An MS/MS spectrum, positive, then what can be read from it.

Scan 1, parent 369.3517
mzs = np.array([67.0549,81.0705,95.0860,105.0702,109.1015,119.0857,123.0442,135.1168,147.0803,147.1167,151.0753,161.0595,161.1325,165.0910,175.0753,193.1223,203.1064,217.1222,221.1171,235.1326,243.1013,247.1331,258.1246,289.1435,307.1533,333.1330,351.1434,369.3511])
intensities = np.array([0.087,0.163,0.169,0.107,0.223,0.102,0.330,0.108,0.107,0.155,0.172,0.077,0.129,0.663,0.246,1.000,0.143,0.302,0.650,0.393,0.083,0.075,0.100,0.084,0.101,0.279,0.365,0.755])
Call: The ion is C27H45+. A better scan would help confirm this. Some main peaks are unassigned, so the spectrum may be mixed. Eluted at 5.4 min.

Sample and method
Organism: Homo sapiens
Study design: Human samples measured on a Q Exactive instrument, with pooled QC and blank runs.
Method: Q Exactive
Dataset: data grenoble-08-06-2020-blabla
